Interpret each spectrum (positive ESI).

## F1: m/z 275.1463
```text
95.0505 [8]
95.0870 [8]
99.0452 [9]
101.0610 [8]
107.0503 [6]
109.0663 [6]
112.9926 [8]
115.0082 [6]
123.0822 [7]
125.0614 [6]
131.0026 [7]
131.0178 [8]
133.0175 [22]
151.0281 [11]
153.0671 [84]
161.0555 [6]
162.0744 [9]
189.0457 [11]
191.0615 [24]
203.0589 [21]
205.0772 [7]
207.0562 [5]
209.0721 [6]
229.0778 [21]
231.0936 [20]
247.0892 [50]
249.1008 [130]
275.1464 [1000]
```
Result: Ion formula probably C11H24NaO6+. This ion alone may not settle the call. Eluted at 1.9 min.

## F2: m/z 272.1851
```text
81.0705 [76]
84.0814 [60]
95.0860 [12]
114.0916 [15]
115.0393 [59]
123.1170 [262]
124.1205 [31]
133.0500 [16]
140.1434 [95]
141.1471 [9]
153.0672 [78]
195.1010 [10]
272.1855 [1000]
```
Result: [M+H]+ of C14H25NO4; a weak lead is COC(=O)CCC(=O)OC1CC(C)(C)NC(C)(C)C1 or something close to it. Estimated probability 0.50. Eluted at 1.9 min.
Assigned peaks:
- m/z 81.0705 C6H9+
- m/z 84.0814 C5H10N+
- m/z 95.0860 C7H11+
- m/z 114.0916 C6H12NO+
- m/z 115.0393 C5H7O3+
- m/z 123.1170 C9H15+
- m/z 133.0500 C5H9O4+
- m/z 140.1434 C9H18N+
- m/z 272.1855 C14H26NO4+ (precursor)
Possible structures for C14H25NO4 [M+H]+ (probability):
- COC(=O)CCC(=O)OC1CC(C)(C)NC(C)(C)C1, p=27%
- CC1(C)CC(OC(=O)CCCC(=O)O)CC(C)(C)N1, p=27%
- something else, p=46%

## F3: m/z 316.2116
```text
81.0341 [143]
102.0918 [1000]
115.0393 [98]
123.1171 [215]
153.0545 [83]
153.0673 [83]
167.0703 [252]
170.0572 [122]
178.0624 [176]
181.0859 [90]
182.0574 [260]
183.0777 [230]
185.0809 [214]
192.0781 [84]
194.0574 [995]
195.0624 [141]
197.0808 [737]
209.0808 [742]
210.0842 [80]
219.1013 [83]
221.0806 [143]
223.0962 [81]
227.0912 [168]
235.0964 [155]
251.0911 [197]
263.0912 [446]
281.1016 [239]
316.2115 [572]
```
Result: Ion formula probably C16H30NO5+. This scan alone may not settle the call. Much of the strong signal is not assigned to this ion. Eluted at 1.9 min.

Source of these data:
Listed for the study as a whole: Homo sapiens, environmental samples
Instrument: Orbitrap (Q-Exactive)
Preparation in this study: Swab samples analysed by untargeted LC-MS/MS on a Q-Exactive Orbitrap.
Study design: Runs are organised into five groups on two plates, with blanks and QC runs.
Material: swab
